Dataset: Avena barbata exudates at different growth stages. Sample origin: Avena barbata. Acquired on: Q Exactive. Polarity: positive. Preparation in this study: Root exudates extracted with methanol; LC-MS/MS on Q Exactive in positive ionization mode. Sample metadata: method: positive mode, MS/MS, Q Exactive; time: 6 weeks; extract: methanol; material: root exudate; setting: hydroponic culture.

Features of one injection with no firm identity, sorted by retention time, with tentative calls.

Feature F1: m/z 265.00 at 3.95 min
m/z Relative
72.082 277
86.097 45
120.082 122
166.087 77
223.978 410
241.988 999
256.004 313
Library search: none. No formula scored well.

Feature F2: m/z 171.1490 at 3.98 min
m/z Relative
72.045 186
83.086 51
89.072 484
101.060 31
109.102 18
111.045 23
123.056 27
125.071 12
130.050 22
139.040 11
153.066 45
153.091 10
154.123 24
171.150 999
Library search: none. No formula scored well. Low-mass fragments fit 89.072 C3H9N2O+, 83.086 C6H11+, 72.045 C3H6NO+.

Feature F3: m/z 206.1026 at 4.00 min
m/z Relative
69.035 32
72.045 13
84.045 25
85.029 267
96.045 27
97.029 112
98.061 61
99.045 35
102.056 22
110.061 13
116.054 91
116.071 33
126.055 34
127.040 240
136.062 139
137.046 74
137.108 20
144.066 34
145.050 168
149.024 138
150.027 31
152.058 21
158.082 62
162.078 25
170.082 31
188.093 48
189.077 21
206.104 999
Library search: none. No formula scored well. Low-mass fragments fit 144.066 C6H10NO3+, 137.108 C8H13N2+, 116.071 C5H10NO2+, 102.056 C4H8NO2+, 99.045 C5H7O2+, 98.061 C5H8NO+, 85.029 C4H5O2+, 84.045 C4H6NO+, 69.035 C4H5O+.

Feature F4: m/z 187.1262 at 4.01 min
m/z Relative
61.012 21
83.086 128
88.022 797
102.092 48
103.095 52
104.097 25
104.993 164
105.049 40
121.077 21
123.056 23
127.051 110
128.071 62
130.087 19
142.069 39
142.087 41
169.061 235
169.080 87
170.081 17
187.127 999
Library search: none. No formula scored well. Low-mass fragments fit 83.086 C6H11+.

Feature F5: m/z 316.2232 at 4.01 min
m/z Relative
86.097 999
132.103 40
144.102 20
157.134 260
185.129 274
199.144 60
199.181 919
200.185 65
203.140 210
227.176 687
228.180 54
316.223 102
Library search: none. No formula scored well. Low-mass fragments fit 86.097 C5H12N+.

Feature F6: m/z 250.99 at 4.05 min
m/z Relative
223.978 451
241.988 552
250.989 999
Reads as inorganic or metal-containing ion.

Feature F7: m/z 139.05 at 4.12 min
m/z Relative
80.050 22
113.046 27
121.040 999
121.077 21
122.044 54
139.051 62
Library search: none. No formula scored well.

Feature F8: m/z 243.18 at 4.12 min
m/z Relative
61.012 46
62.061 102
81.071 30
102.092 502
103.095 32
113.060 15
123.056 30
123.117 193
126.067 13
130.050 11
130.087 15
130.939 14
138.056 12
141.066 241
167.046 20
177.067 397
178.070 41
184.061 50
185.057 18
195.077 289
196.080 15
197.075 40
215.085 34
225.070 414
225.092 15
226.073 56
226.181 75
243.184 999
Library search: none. No formula scored well. Low-mass fragments fit 123.117 C9H15+, 102.092 C5H12NO+, 81.071 C6H9+, 62.061 C2H8NO+.

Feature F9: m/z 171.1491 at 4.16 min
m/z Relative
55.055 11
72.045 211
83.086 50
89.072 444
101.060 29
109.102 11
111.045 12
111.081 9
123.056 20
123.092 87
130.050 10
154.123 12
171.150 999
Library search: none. No formula scored well. Low-mass fragments fit 89.072 C3H9N2O+, 83.086 C6H11+, 72.045 C3H6NO+.

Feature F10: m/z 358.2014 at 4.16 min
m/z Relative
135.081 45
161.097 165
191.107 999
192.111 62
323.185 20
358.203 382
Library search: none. No formula scored well.

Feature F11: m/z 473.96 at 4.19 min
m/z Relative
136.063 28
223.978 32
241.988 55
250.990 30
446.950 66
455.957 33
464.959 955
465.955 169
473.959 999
Reads as inorganic or metal-containing ion.

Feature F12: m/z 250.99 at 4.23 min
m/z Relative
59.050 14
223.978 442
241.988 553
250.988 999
Reads as inorganic or metal-containing ion.

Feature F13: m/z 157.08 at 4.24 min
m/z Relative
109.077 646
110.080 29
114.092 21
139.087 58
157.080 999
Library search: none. No formula scored well. Low-mass fragments fit 109.077 C6H9N2+.

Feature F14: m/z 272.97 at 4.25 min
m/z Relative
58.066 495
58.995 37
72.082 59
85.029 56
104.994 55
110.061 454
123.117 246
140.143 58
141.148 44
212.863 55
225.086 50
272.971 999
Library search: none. No formula scored well. Low-mass fragments fit 72.082 C4H10N+.

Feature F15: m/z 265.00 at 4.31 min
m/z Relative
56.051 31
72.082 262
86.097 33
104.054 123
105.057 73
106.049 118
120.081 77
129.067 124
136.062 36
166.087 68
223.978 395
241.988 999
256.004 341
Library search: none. No formula scored well.

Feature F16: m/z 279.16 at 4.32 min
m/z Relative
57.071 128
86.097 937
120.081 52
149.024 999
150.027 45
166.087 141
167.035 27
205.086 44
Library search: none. No formula scored well. Low-mass fragments fit 120.081 C8H10N+, 86.097 C5H12N+.

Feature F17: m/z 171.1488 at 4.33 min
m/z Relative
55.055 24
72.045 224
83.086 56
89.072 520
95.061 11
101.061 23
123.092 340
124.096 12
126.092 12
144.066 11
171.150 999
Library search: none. No formula scored well. Low-mass fragments fit 89.072 C3H9N2O+, 83.086 C6H11+, 72.045 C3H6NO+.

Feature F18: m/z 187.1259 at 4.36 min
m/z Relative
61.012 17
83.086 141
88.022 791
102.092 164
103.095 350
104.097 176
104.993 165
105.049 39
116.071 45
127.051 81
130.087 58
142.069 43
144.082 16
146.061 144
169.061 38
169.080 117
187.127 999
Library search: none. No formula scored well. Low-mass fragments fit 83.086 C6H11+.

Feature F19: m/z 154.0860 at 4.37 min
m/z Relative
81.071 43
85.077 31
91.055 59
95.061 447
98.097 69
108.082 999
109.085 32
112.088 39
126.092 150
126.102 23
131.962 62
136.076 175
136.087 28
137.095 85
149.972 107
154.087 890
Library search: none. No formula scored well. Low-mass fragments fit 136.076 C8H10NO+, 126.092 C7H12NO+, 108.082 C7H10N+, 98.097 C6H12N+, 95.061 C5H7N2+, 91.055 C7H7+.
